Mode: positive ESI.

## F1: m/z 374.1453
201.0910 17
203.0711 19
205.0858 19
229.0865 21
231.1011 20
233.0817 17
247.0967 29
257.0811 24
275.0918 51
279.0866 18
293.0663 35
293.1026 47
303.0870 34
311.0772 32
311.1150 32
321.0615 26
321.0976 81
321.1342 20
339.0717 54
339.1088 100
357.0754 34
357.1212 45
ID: Ion C16H24NO9+, likely [M+NH4]+ of C16H20O9; structure open. Retention time: 0.7 min.
Fragment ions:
- 321.0976 C16H17O7+
- 311.0772 C14H15O8+
- 303.0870 C16H15O6+
- 293.1026 C15H17O6+
- 293.0663 C14H13O7+
- 279.0866 C14H15O6+
- 275.0918 C15H15O5+
- 257.0811 C15H13O4+
- 247.0967 C14H15O4+
- 233.0817 C13H13O4+
- 231.1011 C14H15O3+
- 229.0865 C14H13O3+
- 205.0858 C12H13O3+
- 203.0711 C12H11O3+
- 201.0910 C13H13O2+

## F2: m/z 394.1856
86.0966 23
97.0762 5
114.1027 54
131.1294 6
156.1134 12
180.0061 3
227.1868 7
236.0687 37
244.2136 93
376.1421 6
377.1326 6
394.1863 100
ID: Low-mass fragments fit 156.1134 C7H14N3O+, 131.1294 C5H15N4+, 114.1027 C5H12N3+, 97.0762 C5H9N2+, 86.0966 C5H12N+. Often a marker: 86.0966 (leucine or isoleucine immonium); isomers are possible. Retention time: 3.2 min.

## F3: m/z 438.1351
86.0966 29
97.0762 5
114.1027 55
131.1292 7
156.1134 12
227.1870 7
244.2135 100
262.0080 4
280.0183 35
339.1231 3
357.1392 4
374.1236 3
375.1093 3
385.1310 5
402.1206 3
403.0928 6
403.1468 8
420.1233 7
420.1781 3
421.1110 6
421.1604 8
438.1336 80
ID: Low-mass fragments fit 156.1134 C7H14N3O+, 131.1292 C5H15N4+, 114.1027 C5H12N3+, 97.0762 C5H9N2+, 86.0966 C5H12N+. Often a marker: 86.0966 (leucine or isoleucine immonium); isomers are possible. Retention time: 3.4 min.

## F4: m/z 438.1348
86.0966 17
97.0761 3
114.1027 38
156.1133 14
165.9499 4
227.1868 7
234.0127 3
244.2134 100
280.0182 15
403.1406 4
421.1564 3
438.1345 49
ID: Low-mass fragments fit 156.1133 C7H14N3O+, 114.1027 C5H12N3+, 86.0966 C5H12N+. Often a marker: 86.0966 (leucine or isoleucine immonium); isomers are possible. Retention time: 3.8 min.

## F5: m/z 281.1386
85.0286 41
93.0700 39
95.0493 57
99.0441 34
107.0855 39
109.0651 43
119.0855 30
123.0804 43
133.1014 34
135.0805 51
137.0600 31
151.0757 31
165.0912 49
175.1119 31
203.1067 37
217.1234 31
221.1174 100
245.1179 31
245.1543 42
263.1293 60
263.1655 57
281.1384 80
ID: Ion C15H21O5+, likely [M+H]+ of C15H20O5; structure open. Retention time: 6.8 min.
Fragment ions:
- 281.1384 C15H21O5+ (precursor)
- 245.1179 C15H17O3+
- 221.1174 C13H17O3+
- 217.1234 C14H17O2+
- 203.1067 C13H15O2+
- 175.1119 C12H15O+
- 165.0912 C10H13O2+
- 151.0757 C9H11O2+
- 137.0600 C8H9O2+
- 135.0805 C9H11O+
- 133.1014 C10H13+
- 123.0804 C8H11O+
- 119.0855 C9H11+
- 109.0651 C7H9O+
- 107.0855 C8H11+
- 99.0441 C5H7O2+
- 95.0493 C6H7O+
- 93.0700 C7H9+
- 85.0286 C4H5O2+

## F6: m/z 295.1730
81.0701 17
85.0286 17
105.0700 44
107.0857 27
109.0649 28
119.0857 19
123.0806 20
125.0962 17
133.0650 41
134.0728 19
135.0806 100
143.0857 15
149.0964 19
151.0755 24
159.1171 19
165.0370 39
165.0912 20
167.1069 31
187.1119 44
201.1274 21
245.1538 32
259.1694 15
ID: Tentative composition C17H27O2S+. Retention time: 7.2 min.
Fragment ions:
- 259.1694 C17H23O2+
- 245.1538 C16H21O2+
- 201.1274 C14H17O+
- 187.1119 C13H15O+
- 167.1069 C10H15O2+
- 165.0912 C10H13O2+
- 165.0370 C9H9OS+
- 159.1171 C12H15+
- 151.0755 C9H11O2+
- 149.0964 C10H13O+
- 143.0857 C11H11+
- 135.0806 C9H11O+
- 134.0728 C9H10O+•
- 133.0650 C9H9O+
- 125.0962 C8H13O+
- 123.0806 C8H11O+
- 119.0857 C9H11+
- 109.0649 C7H9O+
- 107.0857 C8H11+
- 105.0700 C8H9+
- 85.0286 C4H5O2+
- 81.0701 C6H9+

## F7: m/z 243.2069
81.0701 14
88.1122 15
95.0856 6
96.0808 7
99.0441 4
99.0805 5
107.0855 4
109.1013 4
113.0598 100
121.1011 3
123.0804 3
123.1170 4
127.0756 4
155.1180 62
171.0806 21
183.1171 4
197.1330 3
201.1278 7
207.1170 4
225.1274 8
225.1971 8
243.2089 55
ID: Tentative formulas, best first: C13H27N2O2+ 0.88. If right, neutral C13H26N2O2, [M+H]+. Assuming C13H27N2O2+: fragment formulas: 225.1971 C13H25N2O+, 155.1180 C8H15N2O+, 127.0756 C7H11O2+, 113.0598 C6H9O2+, 109.1013 C8H13+, 99.0805 C6H11O+, 99.0441 C5H7O2+, 96.0808 C6H10N+, 95.0856 C7H11+, 88.1122 C5H14N+, 81.0701 C6H9+. Retention time: 8.1 min.

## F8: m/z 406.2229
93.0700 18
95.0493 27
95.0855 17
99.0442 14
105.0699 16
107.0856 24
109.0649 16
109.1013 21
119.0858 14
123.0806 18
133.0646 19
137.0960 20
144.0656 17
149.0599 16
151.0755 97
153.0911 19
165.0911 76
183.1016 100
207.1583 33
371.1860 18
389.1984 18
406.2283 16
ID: Tentatively Quassin, COC1=CC(C)C2CC3OC(=O)CC4C(C)=C(OC)C(=O)C(C2(C)C1=O)C34C or a related isomer (C22H28O6, [M+NH4]+). Retention time: 8.8 min.
Fragment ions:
- 371.1860 C22H27O5+
- 207.1583 C10H23O4+
- 183.1016 C10H15O3+
- 165.0911 C10H13O2+
- 153.0911 C9H13O2+
- 151.0755 C9H11O2+
- 149.0599 C9H9O2+
- 137.0960 C9H13O+
- 133.0646 C9H9O+
- 123.0806 C8H11O+
- 119.0858 C9H11+
- 109.1013 C8H13+
- 109.0649 C7H9O+
- 107.0856 C8H11+
- 105.0699 C8H9+
- 99.0442 C5H7O2+
- 95.0855 C7H11+
- 95.0493 C6H7O+
- 93.0700 C7H9+
Chance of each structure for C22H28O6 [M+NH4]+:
- Quassin, COC1=CC(C)C2CC3OC(=O)CC4C(C)=C(OC)C(=O)C(C2(C)C1=O)C34C 10%
- something else 90%

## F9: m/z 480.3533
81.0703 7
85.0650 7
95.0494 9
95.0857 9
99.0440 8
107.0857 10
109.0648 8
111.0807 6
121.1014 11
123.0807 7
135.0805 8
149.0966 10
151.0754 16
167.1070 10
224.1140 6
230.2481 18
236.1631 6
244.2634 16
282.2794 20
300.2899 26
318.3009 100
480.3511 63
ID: Tentative composition C24H50NO8+. Retention time: 9.1 min.
Fragment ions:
- 480.3511 C24H50NO8+ (precursor)
- 318.3009 C18H40NO3+
- 300.2899 C18H38NO2+
- 282.2794 C18H36NO+
- 244.2634 C15H34NO+
- 230.2481 C14H32NO+
- 224.1140 C8H18NO6+
- 167.1070 C10H15O2+
- 151.0754 C9H11O2+
- 149.0966 C10H13O+
- 135.0805 C9H11O+
- 123.0807 C8H11O+
- 121.1014 C9H13+
- 111.0807 C7H11O+
- 109.0648 C7H9O+
- 107.0857 C8H11+
- 99.0440 C5H7O2+
- 95.0857 C7H11+
- 95.0494 C6H7O+
- 85.0650 C5H9O+
- 81.0703 C6H9+

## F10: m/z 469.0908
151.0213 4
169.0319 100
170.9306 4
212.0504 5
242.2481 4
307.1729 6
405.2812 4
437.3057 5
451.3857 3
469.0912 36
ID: Tentative formulas, best first: C19H21N2O10S+ 0.23. Retention time: 10.0 min.

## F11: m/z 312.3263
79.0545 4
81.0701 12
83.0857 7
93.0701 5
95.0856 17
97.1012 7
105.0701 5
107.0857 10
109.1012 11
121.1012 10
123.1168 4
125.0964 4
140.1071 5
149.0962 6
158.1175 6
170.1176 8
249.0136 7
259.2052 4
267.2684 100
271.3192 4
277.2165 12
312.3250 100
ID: Tentative composition C20H42NO+. Retention time: 10.1 min.
Fragment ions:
- 312.3250 C20H42NO+ (precursor)
- 267.2684 C18H35O+
- 121.1012 C9H13+
- 109.1012 C8H13+
- 107.0857 C8H11+
- 97.1012 C7H13+
- 95.0856 C7H11+
- 93.0701 C7H9+
- 83.0857 C6H11+
- 81.0701 C6H9+

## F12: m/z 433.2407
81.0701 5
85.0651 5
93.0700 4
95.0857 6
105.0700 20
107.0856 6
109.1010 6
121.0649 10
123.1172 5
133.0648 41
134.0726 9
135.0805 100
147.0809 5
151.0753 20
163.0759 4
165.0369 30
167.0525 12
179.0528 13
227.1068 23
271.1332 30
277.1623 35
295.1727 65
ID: Tentative formulas, best first: C25H37O4S+ 0.87. If right, neutral C25H36O4S, [M+H]+. Assuming C25H37O4S+: peaks explained: 295.1727 C17H27O2S+, 277.1623 C17H25OS+, 271.1332 C17H19O3+, 227.1068 C15H15O2+, 179.0528 C10H11OS+, 167.0525 C9H11OS+, 165.0369 C9H9OS+, 163.0759 C10H11O2+, 151.0753 C9H11O2+, 147.0809 C10H11O+, 135.0805 C9H11O+, 133.0648 C9H9O+, 123.1172 C9H15+, 121.0649 C8H9O+, 109.1010 C8H13+, 107.0856 C8H11+, 105.0700 C8H9+, 95.0857 C7H11+, 93.0700 C7H9+, 85.0651 C5H9O+, 81.0701 C6H9+. Retention time: 10.9 min.

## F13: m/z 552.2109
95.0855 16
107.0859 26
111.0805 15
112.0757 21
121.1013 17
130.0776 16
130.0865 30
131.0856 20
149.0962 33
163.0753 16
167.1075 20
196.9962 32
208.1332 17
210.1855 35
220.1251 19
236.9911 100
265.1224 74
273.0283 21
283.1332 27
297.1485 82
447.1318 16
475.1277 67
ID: Tentative formulas, best first: C23H38NO12S+ 0.19. Low-mass fragments fit 149.0962 C10H13O+, 131.0856 C10H11+, 130.0865 C6H12NO2+, 121.1013 C9H13+, 112.0757 C6H10NO+, 111.0805 C7H11O+, 107.0859 C8H11+, 95.0855 C7H11+. Retention time: 11.2 min.

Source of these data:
Source given for the study: environmental samples
Mass spectrometer: Q Exactive
Study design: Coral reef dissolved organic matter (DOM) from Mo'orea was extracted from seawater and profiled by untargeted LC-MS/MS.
Method: Q Exactive LC-MS/MS, PPL extract
Material: seawater DOM (PPL extract)
Setting: coral reef, Mo'orea
Data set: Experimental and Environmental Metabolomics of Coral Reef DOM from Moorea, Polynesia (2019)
